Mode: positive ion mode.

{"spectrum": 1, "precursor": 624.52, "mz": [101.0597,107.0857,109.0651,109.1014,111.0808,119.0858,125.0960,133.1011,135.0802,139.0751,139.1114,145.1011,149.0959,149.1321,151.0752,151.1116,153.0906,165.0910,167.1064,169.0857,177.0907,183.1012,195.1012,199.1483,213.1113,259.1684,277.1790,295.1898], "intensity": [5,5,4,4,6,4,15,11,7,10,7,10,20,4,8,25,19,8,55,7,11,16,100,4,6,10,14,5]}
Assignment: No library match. Formula: undetermined. Fragments with one fitting formula: 151.1116 C10H15O+, 149.0959 C10H13O+, 145.1011 C11H13+, 135.0802 C9H11O+, 133.1011 C10H13+, 125.0960 C8H13O+, 111.0808 C7H11O+, 107.0857 C8H11+, 101.0597 C5H9O2+. Observed at 514 s.

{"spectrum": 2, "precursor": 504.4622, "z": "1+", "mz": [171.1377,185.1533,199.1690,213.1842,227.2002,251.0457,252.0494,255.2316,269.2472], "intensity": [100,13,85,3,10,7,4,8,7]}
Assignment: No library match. Formula: undetermined. Fragments with one fitting formula: 171.1377 C10H19O2+. Observed at 510 s.

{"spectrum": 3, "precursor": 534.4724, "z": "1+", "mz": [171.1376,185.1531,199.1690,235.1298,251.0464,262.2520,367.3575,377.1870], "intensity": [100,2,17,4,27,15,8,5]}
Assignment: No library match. Formula: undetermined. Observed at 500 s.

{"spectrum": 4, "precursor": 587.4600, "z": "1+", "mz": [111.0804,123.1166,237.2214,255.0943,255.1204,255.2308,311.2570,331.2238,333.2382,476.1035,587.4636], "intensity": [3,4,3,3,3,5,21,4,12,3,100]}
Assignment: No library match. Formula: undetermined. Fragments with one fitting formula: 123.1166 C9H15+, 111.0804 C7H11O+. Observed at 528 s.

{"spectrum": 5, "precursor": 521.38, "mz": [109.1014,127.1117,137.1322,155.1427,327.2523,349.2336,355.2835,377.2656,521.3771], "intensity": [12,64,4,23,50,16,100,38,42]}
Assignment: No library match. Formula: undetermined. Fragments with one fitting formula: 127.1117 C8H15O+, 109.1014 C8H13+. Observed at 503 s.

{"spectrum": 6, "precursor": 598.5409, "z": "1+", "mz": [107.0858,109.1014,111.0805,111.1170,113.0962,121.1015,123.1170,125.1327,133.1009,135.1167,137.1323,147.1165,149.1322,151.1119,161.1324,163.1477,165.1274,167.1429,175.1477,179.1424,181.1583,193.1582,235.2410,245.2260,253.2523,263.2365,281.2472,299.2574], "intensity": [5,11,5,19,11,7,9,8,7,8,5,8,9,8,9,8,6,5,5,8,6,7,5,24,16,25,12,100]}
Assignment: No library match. Formula: undetermined. Fragments with one fitting formula: 165.1274 C11H17O+, 163.1477 C12H19+, 161.1324 C12H17+, 151.1119 C10H15O+, 149.1322 C11H17+, 147.1165 C11H15+, 135.1167 C10H15+, 133.1009 C10H13+, 125.1327 C9H17+, 123.1170 C9H15+, 113.0962 C7H13O+, 111.1170 C8H15+, 109.1014 C8H13+, 107.0858 C8H11+. Observed at 509 s.

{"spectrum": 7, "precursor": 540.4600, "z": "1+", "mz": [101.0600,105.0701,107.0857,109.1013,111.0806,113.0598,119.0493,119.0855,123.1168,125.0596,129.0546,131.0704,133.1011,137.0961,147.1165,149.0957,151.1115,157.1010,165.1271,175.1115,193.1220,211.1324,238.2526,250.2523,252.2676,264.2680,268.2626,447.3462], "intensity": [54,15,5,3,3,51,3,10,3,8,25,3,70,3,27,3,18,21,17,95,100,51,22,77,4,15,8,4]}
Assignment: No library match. Formula: undetermined. Fragments with one fitting formula: 165.1271 C11H17O+, 157.1010 C12H13+, 151.1115 C10H15O+, 147.1165 C11H15+, 133.1011 C10H13+, 129.0546 C6H9O3+, 125.0596 C7H9O2+, 119.0855 C9H11+, 113.0598 C6H9O2+, 107.0857 C8H11+, 105.0701 C8H9+, 101.0600 C5H9O2+. Observed at 503 s.

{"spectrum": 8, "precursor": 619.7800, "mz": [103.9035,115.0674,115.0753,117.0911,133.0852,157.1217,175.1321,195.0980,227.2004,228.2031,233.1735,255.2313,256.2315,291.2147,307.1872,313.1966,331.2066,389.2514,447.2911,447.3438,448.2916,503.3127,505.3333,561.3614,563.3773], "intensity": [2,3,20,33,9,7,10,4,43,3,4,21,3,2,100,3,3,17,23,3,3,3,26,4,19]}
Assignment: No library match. Formula: undetermined. Fragments with one fitting formula: 117.0911 C6H13O2+, 115.0753 C6H11O2+. Observed at 509 s.

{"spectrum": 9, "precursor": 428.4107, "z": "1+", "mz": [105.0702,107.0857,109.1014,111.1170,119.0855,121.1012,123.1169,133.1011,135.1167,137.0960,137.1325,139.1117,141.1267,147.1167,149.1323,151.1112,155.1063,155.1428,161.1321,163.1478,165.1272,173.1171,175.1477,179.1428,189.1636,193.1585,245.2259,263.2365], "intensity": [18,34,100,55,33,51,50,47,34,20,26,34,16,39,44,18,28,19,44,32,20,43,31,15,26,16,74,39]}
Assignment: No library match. Formula: undetermined. Fragments with one fitting formula: 173.1171 C9H17O3+, 165.1272 C11H17O+, 163.1478 C12H19+, 161.1321 C12H17+, 155.1428 C10H19O+, 155.1063 C9H15O2+, 149.1323 C11H17+, 147.1167 C11H15+, 139.1117 C9H15O+, 137.1325 C10H17+, 137.0960 C9H13O+, 135.1167 C10H15+, 133.1011 C10H13+, 123.1169 C9H15+, 119.0855 C9H11+, 111.1170 C8H15+, 109.1014 C8H13+, 107.0857 C8H11+, 105.0702 C8H9+. Observed at 499 s.

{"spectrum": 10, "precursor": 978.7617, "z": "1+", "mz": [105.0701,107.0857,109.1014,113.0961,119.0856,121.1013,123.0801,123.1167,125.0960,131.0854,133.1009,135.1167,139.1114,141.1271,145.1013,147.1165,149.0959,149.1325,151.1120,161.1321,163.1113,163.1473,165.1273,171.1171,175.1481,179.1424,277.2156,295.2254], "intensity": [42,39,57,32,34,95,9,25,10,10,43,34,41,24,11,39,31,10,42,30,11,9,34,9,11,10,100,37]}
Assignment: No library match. Formula: undetermined. Fragments with one fitting formula: 171.1171 C13H15+, 165.1273 C11H17O+, 163.1473 C12H19+, 161.1321 C12H17+, 151.1120 C10H15O+, 149.1325 C11H17+, 149.0959 C10H13O+, 147.1165 C11H15+, 145.1013 C11H13+, 141.1271 C9H17O+, 135.1167 C10H15+, 133.1009 C10H13+, 131.0854 C10H11+, 125.0960 C8H13O+, 123.1167 C9H15+, 119.0856 C9H11+, 113.0961 C7H13O+, 109.1014 C8H13+, 107.0857 C8H11+, 105.0701 C8H9+. Observed at 520 s.

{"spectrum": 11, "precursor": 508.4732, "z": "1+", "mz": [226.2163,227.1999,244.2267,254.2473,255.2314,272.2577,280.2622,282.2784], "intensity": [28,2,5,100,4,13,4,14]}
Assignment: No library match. Formula: undetermined. Observed at 518 s.

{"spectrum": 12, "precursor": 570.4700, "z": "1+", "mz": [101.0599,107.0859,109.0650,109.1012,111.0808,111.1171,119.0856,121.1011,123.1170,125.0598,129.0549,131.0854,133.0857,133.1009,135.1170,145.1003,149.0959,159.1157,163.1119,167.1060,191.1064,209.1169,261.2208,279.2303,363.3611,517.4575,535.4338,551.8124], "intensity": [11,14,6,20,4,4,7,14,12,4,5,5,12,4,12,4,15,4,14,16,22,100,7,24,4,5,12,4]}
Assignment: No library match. Formula: undetermined. Fragments with one fitting formula: 163.1119 C11H15O+, 149.0959 C10H13O+, 135.1170 C10H15+, 133.0857 C6H13O3+, 131.0854 C10H11+, 123.1170 C9H15+, 119.0856 C9H11+, 109.1012 C8H13+, 109.0650 C7H9O+, 107.0859 C8H11+, 101.0599 C5H9O2+. Observed at 502 s.

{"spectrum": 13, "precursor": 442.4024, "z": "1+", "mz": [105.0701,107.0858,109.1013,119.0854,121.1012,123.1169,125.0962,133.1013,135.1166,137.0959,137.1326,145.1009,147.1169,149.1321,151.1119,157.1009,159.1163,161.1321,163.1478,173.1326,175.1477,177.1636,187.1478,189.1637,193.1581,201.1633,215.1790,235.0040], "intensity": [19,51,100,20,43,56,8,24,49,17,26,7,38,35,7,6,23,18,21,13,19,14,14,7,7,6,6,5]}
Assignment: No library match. Formula: undetermined. Fragments with one fitting formula: 173.1326 C13H17+, 163.1478 C12H19+, 161.1321 C12H17+, 159.1163 C12H15+, 157.1009 C12H13+, 151.1119 C10H15O+, 149.1321 C11H17+, 147.1169 C11H15+, 145.1009 C11H13+, 137.1326 C10H17+, 137.0959 C9H13O+, 135.1166 C10H15+, 133.1013 C10H13+, 125.0962 C8H13O+, 123.1169 C9H15+, 119.0854 C9H11+, 109.1013 C8H13+, 107.0858 C8H11+, 105.0701 C8H9+. Observed at 508 s.

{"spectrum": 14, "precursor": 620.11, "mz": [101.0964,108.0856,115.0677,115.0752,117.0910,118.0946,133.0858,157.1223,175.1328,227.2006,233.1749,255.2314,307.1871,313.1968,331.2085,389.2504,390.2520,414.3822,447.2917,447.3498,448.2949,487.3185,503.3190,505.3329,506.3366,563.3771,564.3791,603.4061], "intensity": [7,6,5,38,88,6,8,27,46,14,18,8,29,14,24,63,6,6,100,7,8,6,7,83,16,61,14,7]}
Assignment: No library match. Formula: undetermined. Fragments with one fitting formula: 157.1223 C9H17O2+, 133.0858 C6H13O3+, 117.0910 C6H13O2+, 115.0752 C6H11O2+, 101.0964 C6H13O+. Observed at 506 s.

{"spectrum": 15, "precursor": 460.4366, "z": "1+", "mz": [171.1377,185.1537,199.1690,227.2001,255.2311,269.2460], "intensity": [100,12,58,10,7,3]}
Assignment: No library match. Formula: undetermined. Observed at 514 s.

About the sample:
Listed for the study as a whole: Homo sapiens, Felis catus
Instrument: qExactive
Extract: 70% methanol swab extract
Method: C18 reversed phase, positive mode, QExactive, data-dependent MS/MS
Dataset: Fermentation Festival Samples GNPS
